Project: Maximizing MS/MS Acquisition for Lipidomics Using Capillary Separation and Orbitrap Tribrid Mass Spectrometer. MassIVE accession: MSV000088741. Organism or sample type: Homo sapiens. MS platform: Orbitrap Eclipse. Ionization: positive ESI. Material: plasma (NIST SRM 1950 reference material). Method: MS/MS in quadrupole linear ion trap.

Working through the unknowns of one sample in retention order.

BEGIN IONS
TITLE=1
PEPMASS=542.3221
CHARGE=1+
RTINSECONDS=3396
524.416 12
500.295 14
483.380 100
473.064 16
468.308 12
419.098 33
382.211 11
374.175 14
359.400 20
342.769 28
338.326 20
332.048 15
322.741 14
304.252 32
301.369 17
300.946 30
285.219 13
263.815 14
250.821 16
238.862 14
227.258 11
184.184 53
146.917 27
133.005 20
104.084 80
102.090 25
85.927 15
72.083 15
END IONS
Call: Ion formula C26H50NNaO7P+; adduct and structure open. Another ion of the same compound would help confirm this.

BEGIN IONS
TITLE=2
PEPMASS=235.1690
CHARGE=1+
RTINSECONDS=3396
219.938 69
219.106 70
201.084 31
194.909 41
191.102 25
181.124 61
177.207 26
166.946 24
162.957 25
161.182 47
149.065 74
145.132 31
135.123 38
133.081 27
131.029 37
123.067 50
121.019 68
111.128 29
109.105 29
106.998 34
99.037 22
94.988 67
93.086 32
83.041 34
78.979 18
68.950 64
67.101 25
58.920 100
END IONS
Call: Tentative composition C15H23O2+. Much of the strong signal is not assigned to this ion.

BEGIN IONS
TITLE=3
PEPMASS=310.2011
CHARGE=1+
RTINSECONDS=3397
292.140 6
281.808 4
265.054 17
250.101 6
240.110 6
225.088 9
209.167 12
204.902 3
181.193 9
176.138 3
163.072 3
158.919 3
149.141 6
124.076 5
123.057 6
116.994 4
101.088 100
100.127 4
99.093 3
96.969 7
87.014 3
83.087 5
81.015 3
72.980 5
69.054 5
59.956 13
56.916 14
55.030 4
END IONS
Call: Tentative composition C17H28NO4+. Much of the strong signal is not assigned to this ion.

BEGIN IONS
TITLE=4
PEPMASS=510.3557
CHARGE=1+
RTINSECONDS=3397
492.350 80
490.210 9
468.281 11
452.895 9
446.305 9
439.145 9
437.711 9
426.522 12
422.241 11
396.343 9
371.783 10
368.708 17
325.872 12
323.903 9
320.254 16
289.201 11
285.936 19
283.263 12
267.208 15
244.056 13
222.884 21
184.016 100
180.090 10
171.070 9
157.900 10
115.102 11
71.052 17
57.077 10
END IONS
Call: Tentative composition C25H53NO7P+.

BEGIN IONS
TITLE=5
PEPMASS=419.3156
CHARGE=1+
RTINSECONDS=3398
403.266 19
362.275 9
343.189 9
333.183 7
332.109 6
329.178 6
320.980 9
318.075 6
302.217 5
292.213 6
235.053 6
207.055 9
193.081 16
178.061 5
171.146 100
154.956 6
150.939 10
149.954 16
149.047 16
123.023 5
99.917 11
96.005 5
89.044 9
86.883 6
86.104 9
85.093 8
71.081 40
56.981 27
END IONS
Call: Tentative composition C26H43O4+. Much of the strong signal is not assigned to this ion.

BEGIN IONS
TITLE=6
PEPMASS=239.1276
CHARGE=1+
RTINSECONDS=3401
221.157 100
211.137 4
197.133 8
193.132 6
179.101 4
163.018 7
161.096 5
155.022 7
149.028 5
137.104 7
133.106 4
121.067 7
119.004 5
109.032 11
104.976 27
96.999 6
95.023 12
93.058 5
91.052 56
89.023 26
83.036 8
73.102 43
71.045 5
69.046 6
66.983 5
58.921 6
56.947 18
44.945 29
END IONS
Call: Tentative composition C13H19O4+. A better scan would help confirm this.

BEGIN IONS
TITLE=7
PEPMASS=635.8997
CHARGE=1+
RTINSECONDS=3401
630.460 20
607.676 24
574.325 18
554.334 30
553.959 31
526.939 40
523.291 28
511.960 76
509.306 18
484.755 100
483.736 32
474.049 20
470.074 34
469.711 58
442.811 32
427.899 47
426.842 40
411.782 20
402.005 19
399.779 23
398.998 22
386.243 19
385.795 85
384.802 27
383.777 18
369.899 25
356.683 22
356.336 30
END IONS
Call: Likely inorganic or metal-containing ion.

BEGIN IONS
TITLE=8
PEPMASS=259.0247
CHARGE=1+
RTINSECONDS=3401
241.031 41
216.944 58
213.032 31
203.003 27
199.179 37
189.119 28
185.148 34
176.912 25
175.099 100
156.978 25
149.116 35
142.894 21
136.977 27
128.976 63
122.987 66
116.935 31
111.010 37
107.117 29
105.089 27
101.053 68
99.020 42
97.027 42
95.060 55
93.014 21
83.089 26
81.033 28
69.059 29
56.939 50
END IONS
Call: No confident match or formula.

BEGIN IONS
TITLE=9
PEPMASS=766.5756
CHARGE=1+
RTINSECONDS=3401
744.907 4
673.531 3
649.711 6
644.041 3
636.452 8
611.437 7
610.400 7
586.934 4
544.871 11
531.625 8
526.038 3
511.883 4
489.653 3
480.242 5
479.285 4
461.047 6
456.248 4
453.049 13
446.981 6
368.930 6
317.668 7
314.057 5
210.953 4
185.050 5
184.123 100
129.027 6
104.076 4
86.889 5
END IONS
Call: Tentative composition C44H81NO7P+.

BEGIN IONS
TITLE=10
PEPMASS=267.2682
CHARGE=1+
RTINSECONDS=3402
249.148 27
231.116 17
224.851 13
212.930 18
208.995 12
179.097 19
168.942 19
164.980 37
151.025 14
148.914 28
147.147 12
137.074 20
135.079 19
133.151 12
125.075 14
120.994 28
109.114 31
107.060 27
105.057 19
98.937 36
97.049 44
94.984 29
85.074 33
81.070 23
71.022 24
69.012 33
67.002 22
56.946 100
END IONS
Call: Unassigned.

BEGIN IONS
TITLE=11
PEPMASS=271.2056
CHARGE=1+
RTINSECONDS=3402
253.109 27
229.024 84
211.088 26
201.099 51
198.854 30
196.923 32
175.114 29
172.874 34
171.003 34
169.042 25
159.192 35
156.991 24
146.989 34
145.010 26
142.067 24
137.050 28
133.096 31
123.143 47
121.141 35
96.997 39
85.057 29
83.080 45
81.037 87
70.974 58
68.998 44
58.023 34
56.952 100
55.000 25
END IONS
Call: No confident match or formula.

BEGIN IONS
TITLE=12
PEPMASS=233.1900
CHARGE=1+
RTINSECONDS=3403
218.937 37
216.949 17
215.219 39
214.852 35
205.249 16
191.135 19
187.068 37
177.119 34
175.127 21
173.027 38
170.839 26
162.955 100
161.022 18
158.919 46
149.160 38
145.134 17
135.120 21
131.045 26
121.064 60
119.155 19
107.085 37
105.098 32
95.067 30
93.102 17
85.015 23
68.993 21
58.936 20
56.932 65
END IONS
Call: Tentative composition C16H25O+. Much of the strong signal is not assigned to this ion.

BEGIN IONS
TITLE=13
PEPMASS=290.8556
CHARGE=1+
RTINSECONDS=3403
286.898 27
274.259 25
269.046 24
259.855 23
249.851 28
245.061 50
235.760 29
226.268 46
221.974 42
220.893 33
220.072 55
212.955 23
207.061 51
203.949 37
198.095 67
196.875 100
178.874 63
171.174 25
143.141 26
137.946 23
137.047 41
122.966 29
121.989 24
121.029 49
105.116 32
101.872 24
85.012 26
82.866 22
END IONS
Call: Not annotated.

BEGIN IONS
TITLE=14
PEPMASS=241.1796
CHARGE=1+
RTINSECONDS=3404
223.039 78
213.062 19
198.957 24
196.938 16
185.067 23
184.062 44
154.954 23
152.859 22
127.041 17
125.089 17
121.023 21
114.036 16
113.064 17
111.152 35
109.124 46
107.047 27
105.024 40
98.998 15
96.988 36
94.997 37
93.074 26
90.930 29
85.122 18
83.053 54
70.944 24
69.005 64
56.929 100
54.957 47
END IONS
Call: Tentative composition C14H25O3+. A better scan would help confirm this. Much of the strong signal is not assigned to this ion.

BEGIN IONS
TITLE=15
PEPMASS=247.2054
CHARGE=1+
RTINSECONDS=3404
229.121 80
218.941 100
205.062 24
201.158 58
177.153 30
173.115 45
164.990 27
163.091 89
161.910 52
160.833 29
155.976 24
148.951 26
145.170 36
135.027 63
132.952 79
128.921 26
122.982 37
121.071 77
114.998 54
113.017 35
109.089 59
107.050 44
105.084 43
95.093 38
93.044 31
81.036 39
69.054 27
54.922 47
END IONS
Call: No confident match or formula.
